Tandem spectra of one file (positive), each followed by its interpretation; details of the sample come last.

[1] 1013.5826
208.0622 6 C7H14NO4S+
319.2456 4
337.2506 18
338.2515 5
462.2657 100
463.2694 26
464.2715 8
480.2774 39
481.2825 10
482.2803 5 C36H36N+
498.2887 23
499.2883 7
516.2960 15
517.2961 7
Annotation?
Best ion formula, uncertain: C52H89N2O13S2+. Another ion of the same compound would help confirm this. Confidence 0.62. Retention 4.2 min.

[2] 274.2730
102.0906 3 C5H12NO+
106.0834 6
107.0882 1
155.0581 3
163.9679 2
205.0973 2
212.2288 2
230.2477 5 C14H32NO+ (C2H4O lost)
242.0050 1
256.1922 1
256.2625 18 C16H34NO+ (H2O lost)
257.1414 1
257.2664 5
274.2724 100 C16H36NO2+ (precursor)
Best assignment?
Ion C16H36NO2+, likely [M+H]+ of C16H35NO2; structure open. Confidence 0.84. Retention 4.8 min.
Chance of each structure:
  Palmitic acid, CCCCCCCCCCCCCCCC(=O)O as [M+NH4]+: 14%
  Lauryldiethanolamine, CCCCCCCCCCCCN(CCO)CCO as [M+H]+: 5%
  other: 81%

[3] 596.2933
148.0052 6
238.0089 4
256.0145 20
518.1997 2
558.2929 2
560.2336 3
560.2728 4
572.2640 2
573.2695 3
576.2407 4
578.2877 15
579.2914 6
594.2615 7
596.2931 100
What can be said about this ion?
Mass differences fit 2 H2O to 560.2728. Formula: undetermined. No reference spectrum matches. Retention 5.0 min.

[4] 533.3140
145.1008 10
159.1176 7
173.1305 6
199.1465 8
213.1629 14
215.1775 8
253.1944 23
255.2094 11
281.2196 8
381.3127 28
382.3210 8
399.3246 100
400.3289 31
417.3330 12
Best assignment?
Composition C27H49O8S+; not identified further. This scan alone may not settle the call. Some main peaks are unassigned, so the spectrum may be mixed. Retention 4.8 min.

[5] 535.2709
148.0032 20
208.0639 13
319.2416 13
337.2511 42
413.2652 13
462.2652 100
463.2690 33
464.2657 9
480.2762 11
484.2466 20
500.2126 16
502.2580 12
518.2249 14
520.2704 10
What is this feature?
Best ion formula, uncertain: C27H44NaO7S+. Another ion of the same compound would help confirm this. Confidence 0.74. Retention 4.2 min.

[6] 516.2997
126.0221 58 C2H8NO3S+
199.1494 26 C12H23S+
201.1636 28 C15H21+
208.0648 63
213.1641 26 C16H21+
215.1791 38 C16H23+
227.1428 43 C16H19O+
227.1791 31 C17H23+
319.2432 38
337.2506 66 C24H33O+
339.2639 41
462.2660 85 C26H40NO4S+ (3 H2O lost)
463.2632 25
464.2823 100
What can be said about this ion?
Composition C26H46NO7S+; not identified further. Likely class: Steroids and steroid derivatives. Confidence 0.98. Retention 4.8 min.

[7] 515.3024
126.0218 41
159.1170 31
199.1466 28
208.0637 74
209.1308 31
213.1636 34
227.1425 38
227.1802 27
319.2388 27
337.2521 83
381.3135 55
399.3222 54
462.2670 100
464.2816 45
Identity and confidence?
Best ion formula, uncertain: C27H47O7S+. Retention 4.9 min.

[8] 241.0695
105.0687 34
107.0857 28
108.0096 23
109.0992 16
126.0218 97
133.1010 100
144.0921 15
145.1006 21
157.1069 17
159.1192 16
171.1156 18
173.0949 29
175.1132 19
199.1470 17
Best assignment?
Small ions: 107.0857 C8H11+. Formula: undetermined. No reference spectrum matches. Retention 4.9 min.

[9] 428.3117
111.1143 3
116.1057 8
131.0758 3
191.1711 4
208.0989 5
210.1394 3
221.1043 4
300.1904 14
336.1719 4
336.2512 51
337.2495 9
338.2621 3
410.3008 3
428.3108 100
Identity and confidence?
Mass differences fit C3H9NO2 to 337.2495. Candidate ion formulas, none certain: C22H42N3O5+ (score 0.08, explains 66%). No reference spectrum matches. Retention 4.8 min.

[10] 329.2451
107.0859 20 C8H11+
119.0819 14
121.1000 35 C9H13+
133.0974 16
145.0991 27
147.1126 22
149.1276 17
161.1307 23
173.1317 37 C13H17+
175.1452 13
187.1462 17 C14H19+
199.1487 14 C15H19+
255.2092 100 C19H27+ (C3H6O2 lost)
256.2128 17
Which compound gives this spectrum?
Best ion formula, uncertain: C22H33O2+. This scan alone may not settle the call. Confidence 0.86. Retention 5.1 min.

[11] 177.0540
111.0440 5 C6H7O2+ (C4H2O lost)
121.0282 39 C7H5O2+ (C3H4O lost)
122.0314 5
148.9763 5
149.0218 100 C8H5O3+ (C2H4 lost)
150.0239 12
167.0282 3
What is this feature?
Tentatively Monoethyl phthalate, CCOC(=O)c1ccccc1C(=O)O (C10H10O4, [M+H-H2O]+). Likely class: Benzene and substituted derivatives. Confidence 0.59. Retention 4.9 min.
Chance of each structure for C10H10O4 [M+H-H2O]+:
  Monoethyl phthalate, CCOC(=O)c1ccccc1C(=O)O: 59%
  other: 41%

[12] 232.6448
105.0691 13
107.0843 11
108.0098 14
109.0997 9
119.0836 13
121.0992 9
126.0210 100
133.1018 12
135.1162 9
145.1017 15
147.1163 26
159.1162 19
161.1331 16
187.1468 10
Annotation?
Formula: undetermined. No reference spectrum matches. Retention 4.5 min.

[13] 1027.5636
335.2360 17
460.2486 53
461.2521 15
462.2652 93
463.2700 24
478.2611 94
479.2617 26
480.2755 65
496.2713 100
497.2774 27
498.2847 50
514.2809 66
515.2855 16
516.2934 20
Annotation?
Best ion formula, uncertain: C52H87N2O14S2+. This scan alone may not settle the call. Confidence 0.71. Retention 4.0 min.

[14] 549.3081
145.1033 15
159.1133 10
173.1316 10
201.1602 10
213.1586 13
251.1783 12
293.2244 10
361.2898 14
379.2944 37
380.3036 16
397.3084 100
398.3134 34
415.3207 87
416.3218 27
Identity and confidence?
Composition C27H49O9S+; not identified further. This scan alone may not settle the call. Some main peaks are unassigned, so the spectrum may be mixed. Retention 4.4 min.

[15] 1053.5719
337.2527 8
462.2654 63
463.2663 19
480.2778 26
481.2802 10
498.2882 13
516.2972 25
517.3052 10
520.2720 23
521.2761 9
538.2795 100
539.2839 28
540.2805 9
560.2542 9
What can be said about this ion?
Composition C52H90N2NaO14S2+; not identified further. Retention 4.3 min.

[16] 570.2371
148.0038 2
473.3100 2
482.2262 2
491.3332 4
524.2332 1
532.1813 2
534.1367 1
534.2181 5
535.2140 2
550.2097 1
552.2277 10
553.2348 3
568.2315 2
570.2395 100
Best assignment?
Mass differences fit H2O to 552.2277, 2 H2O to 534.2181, CH2O2 to 524.2332. Formula: undetermined. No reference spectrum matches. Retention 3.9 min.

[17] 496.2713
126.0202 100
147.1161 21 C11H15+
157.1024 27
161.1340 21
187.1488 26
199.1508 33 C12H23S+
208.0621 82 C7H14NO4S+
211.1452 22
225.1620 22 C17H21+
227.1446 34 C13H23OS+
229.1568 22 C16H21O+
253.1585 21 C18H21O+
333.2213 36
335.2369 42
What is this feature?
Composition C26H42NO6S+; not identified further. Confidence 0.98. Retention 3.9 min.

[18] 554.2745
126.0234 12
148.0036 75 C2H7NNaO3S+
208.0645 17 C7H14NO4S+
411.2519 20
429.2613 19
500.2423 59
501.2514 18 C25H41O8S+ (CH4NNa lost)
502.2952 12
516.2079 11
518.1887 13
518.2528 35
534.2193 28
536.2589 29
552.2302 100
What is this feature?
Ion C26H45NNaO8S+, likely [M+Na]+ of C26H45NO8S; structure open. Confidence 0.92. Retention 4.0 min.

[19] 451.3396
109.1018 38 C8H13+
145.0998 47 C11H13+
147.1155 31 C11H15+
201.1631 42 C15H21+
211.1453 42
215.1798 49 C16H23+
253.1961 100
297.2215 33
321.2583 42 C24H33+
339.2670 53 C24H35O+
361.2869 54 C27H37+ (H10O5 lost)
379.2971 69 C27H39O+ (H8O4 lost)
413.2661 34
414.2974 37
Annotation?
Composition C27H47O5+; not identified further. Likely class: Steroids and steroid derivatives. Confidence 0.99. Retention 5.1 min.

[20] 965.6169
319.2393 5 C24H31+
337.2505 22 C24H33O+
338.2556 6
412.2824 100
413.2872 30
414.2829 4
430.2918 61
431.2977 18
448.3068 18
449.3059 6
464.2826 19
465.2838 7
466.3141 21
467.3133 5 C30H43O4+
What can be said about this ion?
Best ion formula, uncertain: C54H93O10S2+. Another ion of the same compound would help confirm this. Confidence 0.66. Retention 4.6 min.

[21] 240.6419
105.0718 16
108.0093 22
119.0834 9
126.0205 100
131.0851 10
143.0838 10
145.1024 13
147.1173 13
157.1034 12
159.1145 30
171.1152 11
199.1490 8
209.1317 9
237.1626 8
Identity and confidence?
Formula: undetermined. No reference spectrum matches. Retention 4.3 min.

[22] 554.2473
148.0061 3
173.1226 1
462.2264 1 C28H32NO5+ (CH4N2O3 lost)
484.2564 3 C27H36N2O6+•
500.2176 5 C29H30N3O5+ (3 H2O lost)
516.1866 2
518.2211 4
519.2010 1
535.1778 1
536.2383 14 C29H34N3O7+ (H2O lost)
537.2397 4
538.2386 2
552.2017 1
554.2457 100 C29H36N3O8+ (precursor)
Identity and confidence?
Best ion formula, uncertain: C29H36N3O8+. Confidence 0.52. Retention 4.3 min.

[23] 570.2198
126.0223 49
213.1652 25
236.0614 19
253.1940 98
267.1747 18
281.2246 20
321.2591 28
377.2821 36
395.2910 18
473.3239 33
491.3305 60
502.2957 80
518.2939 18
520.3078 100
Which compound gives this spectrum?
Formula: undetermined. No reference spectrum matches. Retention 4.4 min.

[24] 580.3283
142.9405 18 C2NaO4S+
148.0029 100
173.9812 14
457.3254 11 C27H46NaO4+
458.3254 6
526.2967 23
527.2930 8
538.2504 10
544.3075 45
545.3135 13
562.3117 11 C29H49NNaO6S+ (H2O lost)
577.2786 7
578.2733 5
578.2995 5
Identity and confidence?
Best ion formula, uncertain: C29H51NNaO7S+. Likely class: Steroids and steroid derivatives. Confidence 0.79. Retention 5.0 min.

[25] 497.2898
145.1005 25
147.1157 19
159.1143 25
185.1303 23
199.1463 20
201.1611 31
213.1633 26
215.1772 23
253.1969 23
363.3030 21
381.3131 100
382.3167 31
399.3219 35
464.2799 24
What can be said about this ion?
Composition C27H45O6S+; not identified further. This scan alone may not settle the call. Some main peaks are unassigned, so the spectrum may be mixed. Retention 5.0 min.

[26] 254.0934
111.0422 8
125.0139 7 C7H6Cl+
138.9928 65
140.9938 15
141.0515 7
141.0692 31 C11H9+
142.0774 93 C11H10+•
143.0815 8
149.0163 7
169.0723 8
177.0469 100 C11H10Cl+ (C2H7NO2 lost)
178.0507 18
179.0421 40
195.0564 11 C11H12ClO+ (C2H5NO lost)
Identity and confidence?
Best ion formula, uncertain: C13H17ClNO2+. Confidence 0.60. Retention 4.0 min.

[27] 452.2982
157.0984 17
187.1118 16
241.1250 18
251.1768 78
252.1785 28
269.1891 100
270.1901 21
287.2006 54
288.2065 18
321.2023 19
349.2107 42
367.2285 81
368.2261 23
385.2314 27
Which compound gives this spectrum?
Composition C25H42NO6+; not identified further. Some main peaks are unassigned, so the spectrum may be mixed. Retention 4.7 min.

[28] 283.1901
107.0876 5
119.0801 5
142.0754 9
143.0624 5
145.1003 16 C11H13+
159.1154 26
160.1253 7
201.1636 100 C15H21+ (CH6O4 lost)
202.1700 12 C15H22+•
203.1692 5
229.1533 9
239.1833 4
247.1643 15
273.9906 5
Identity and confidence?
Best ion formula, uncertain: C16H27O4+. Confidence 0.54. Retention 4.4 min.

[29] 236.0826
125.0150 68 C7H6Cl+
127.0109 23
142.0749 38
152.0249 100 C8H7ClN+ (C5H8O lost)
154.0243 27
177.0468 28 C11H10Cl+ (C2H5NO lost)
178.0442 17
179.0630 12
180.0576 13 C10H11ClN+ (C3H4O lost)
182.0981 13
183.1061 37
192.0541 12
218.0738 24 C13H13ClN+ (H2O lost)
236.0824 65 C13H15ClNO+ (precursor)
Identity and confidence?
Ion C13H15ClNO+, likely [M+H]+ of C13H14ClNO; structure open. Confidence 0.76. Retention 4.9 min.
Chance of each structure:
  2-(2-chlorophenyl)-2-(methylamino)cyclohex-3-en-1-one, CNC1(c2ccccc2Cl)C=CCCC1=O as [M+H]+: 8%
  Cyclohexanone, 2-(2-chlorophenyl)-6-hydroxy-2-(methylamino), CNC1(c2ccccc2Cl)CCCC(O)C1=O as [M+H-H2O]+: 6%
  other: 86%

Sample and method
Source given for the study: animalia
MS platform: maXis
Preparation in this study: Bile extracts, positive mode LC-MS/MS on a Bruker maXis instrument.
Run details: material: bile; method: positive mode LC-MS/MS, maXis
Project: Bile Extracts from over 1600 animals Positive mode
